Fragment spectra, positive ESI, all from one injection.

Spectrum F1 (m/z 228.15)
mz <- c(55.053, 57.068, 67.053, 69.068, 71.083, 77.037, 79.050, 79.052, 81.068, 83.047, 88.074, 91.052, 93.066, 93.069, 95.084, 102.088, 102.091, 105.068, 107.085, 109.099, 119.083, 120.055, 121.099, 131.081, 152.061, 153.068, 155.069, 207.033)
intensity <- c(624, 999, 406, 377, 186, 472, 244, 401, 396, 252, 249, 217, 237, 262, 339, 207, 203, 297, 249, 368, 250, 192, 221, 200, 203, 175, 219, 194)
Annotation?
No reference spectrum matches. No confident formula. Low-mass fragments fit 107.085 C8H11+. It comes off at 25.2 min.

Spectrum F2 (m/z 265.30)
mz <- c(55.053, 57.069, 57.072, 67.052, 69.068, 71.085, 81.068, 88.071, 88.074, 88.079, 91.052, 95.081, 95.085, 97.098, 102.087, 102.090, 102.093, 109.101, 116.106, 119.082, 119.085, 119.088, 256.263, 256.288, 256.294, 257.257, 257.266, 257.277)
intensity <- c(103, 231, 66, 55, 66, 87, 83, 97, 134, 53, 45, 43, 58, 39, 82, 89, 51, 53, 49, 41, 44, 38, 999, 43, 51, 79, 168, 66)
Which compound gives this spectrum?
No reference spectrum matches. No confident formula. It comes off at 25.2 min.

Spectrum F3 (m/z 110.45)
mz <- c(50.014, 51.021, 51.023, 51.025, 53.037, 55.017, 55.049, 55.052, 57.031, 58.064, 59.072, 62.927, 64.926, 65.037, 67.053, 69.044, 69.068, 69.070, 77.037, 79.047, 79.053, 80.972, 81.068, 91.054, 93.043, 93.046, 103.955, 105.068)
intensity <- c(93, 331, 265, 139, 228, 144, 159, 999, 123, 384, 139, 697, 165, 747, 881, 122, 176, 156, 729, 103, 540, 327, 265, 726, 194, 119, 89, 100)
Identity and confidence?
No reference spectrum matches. No confident formula. It comes off at 25.2 min.

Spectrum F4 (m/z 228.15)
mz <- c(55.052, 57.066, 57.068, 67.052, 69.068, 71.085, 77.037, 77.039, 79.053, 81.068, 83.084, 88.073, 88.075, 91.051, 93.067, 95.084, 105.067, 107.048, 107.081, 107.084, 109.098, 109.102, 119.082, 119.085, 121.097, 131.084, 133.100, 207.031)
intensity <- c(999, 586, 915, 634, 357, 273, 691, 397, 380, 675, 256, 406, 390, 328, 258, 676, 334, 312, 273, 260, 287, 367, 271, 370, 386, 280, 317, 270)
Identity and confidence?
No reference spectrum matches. No confident formula. Low-mass fragments fit 121.097 C4H13N2O2+. It comes off at 25.2 min.

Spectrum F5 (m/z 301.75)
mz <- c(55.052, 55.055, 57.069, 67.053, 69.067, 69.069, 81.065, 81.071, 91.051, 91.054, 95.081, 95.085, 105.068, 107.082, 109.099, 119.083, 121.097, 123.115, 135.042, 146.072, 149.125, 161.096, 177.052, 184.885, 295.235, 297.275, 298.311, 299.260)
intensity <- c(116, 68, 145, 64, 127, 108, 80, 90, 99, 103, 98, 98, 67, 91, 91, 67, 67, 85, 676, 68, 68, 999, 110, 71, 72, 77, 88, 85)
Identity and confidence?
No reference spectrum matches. No confident formula. Low-mass fragments fit 95.085 C7H11+. It comes off at 25.2 min.

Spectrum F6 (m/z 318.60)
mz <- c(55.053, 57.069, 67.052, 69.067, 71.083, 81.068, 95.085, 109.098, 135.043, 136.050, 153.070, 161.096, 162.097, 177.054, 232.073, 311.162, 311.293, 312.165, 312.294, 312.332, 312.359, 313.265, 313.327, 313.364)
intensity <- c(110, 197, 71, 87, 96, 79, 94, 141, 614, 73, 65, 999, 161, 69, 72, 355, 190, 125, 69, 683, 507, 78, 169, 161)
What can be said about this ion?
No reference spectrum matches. No confident formula. Low-mass fragments fit 95.085 C7H11+. It comes off at 25.2 min.

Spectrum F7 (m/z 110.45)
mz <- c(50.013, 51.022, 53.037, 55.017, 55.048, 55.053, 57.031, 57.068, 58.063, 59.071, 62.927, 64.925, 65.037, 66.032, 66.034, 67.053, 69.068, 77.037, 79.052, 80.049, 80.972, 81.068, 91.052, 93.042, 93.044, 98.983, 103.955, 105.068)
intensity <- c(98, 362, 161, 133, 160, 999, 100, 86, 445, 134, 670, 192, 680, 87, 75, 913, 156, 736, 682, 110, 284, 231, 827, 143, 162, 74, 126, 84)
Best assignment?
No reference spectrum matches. No confident formula. It comes off at 25.2 min.

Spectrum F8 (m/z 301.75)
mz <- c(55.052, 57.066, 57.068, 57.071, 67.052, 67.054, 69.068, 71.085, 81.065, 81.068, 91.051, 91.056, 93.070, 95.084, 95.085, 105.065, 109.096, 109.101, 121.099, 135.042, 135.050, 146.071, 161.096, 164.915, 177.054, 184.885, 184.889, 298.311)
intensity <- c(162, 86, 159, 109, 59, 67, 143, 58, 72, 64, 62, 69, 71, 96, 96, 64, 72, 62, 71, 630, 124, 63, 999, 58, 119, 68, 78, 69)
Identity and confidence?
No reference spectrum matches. No confident formula. Low-mass fragments fit 95.085 C7H11+, 93.070 C7H9+, 67.054 C5H7+. It comes off at 25.2 min.

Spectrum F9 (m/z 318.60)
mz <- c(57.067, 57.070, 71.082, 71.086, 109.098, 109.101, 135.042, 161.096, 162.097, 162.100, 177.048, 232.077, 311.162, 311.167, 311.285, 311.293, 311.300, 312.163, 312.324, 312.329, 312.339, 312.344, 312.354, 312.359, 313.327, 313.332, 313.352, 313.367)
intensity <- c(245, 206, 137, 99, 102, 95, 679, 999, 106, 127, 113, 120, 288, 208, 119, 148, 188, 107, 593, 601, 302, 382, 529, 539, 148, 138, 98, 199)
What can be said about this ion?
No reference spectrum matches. No confident formula. Low-mass fragments fit 109.101 C8H13+, 71.086 C5H11+, 57.070 C4H9+. It comes off at 25.2 min.

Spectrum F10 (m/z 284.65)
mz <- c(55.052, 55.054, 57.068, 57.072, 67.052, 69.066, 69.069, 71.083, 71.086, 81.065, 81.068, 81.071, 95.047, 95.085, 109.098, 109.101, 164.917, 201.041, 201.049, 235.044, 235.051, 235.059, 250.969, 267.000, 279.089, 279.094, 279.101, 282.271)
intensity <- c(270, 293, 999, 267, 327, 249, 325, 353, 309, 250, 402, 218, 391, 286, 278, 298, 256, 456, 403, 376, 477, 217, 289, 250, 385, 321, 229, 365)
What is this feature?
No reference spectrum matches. No confident formula. Low-mass fragments fit 71.086 C5H11+, 55.054 C4H7+. It comes off at 25.2 min.

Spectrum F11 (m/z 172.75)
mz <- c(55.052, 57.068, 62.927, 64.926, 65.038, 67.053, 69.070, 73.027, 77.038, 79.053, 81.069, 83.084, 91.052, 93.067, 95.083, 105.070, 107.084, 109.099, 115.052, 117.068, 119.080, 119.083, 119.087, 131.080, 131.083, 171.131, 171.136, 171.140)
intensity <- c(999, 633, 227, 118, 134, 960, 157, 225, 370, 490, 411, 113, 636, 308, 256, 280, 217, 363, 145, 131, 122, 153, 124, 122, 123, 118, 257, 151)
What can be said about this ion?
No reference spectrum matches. No confident formula. It comes off at 25.2 min.

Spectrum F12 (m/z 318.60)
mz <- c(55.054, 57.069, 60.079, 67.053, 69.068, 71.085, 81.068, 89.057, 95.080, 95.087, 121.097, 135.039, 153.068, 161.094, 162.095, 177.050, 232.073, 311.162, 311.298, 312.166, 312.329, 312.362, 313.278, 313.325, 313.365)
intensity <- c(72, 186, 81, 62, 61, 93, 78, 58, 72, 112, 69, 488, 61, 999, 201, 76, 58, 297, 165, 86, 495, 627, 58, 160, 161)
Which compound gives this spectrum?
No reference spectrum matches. No confident formula. Low-mass fragments fit 55.054 C4H7+. It comes off at 25.2 min.

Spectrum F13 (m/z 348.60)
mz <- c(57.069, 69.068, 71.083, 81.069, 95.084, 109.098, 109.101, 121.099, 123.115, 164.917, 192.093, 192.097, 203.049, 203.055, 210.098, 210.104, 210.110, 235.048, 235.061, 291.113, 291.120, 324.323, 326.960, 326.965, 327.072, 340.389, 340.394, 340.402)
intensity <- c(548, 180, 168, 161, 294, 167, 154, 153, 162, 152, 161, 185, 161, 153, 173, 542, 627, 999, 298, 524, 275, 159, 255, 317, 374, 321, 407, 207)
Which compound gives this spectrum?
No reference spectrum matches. No confident formula. Low-mass fragments fit 109.101 C8H13+. It comes off at 25.2 min.

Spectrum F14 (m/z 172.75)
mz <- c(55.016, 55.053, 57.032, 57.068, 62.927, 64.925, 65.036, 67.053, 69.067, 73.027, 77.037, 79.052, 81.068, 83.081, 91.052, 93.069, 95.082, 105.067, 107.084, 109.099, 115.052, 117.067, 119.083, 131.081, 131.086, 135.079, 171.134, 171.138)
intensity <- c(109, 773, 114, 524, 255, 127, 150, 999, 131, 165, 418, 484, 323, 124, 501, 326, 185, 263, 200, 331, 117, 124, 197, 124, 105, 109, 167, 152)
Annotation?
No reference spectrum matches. No confident formula. It comes off at 25.2 min.

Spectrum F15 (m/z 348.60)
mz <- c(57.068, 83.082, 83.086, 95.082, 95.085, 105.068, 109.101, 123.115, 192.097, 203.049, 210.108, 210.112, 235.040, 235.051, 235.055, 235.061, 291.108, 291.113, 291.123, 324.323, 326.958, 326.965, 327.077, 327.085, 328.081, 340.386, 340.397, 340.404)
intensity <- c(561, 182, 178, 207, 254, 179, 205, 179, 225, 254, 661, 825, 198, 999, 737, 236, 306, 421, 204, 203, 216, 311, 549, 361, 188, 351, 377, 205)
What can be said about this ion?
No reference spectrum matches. No confident formula. Low-mass fragments fit 109.101 C8H13+, 95.085 C7H11+. It comes off at 25.2 min.

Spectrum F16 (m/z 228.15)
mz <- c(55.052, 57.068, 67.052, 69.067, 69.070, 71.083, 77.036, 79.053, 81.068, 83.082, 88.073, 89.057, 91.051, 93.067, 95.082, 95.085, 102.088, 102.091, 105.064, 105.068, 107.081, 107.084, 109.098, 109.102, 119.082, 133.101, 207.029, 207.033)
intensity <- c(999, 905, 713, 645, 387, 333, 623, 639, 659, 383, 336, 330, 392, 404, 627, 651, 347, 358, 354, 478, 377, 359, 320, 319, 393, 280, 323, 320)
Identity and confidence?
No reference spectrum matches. No confident formula. Low-mass fragments fit 133.101 C10H13+, 95.085 C7H11+, 69.070 C5H9+. It comes off at 25.2 min.

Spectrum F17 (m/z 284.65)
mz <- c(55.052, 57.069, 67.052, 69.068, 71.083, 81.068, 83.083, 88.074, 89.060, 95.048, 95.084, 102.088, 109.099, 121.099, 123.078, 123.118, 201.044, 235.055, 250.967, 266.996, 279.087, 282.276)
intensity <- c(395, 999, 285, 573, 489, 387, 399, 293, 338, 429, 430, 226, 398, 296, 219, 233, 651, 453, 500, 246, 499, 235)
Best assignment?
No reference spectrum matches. No confident formula. It comes off at 25.2 min.

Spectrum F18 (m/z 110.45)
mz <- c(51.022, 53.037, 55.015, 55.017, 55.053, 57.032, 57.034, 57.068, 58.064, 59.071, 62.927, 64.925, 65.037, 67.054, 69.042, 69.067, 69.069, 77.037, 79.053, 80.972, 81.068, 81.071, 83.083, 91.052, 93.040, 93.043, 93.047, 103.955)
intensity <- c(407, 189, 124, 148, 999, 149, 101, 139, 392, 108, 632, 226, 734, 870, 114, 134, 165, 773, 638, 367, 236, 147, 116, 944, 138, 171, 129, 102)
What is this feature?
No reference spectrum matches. No confident formula. It comes off at 25.2 min.

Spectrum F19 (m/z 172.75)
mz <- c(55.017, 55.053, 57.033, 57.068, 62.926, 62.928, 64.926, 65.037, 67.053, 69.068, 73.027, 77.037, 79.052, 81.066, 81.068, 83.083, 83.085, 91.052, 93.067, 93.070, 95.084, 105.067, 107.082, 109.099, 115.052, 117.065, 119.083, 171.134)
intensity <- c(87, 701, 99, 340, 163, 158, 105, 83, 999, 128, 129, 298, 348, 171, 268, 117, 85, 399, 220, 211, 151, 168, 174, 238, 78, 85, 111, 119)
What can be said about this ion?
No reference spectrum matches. No confident formula. It comes off at 25.2 min.

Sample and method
Organism listed for the study: Water
Method: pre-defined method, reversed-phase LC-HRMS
Material: drinking water passive sampler extract
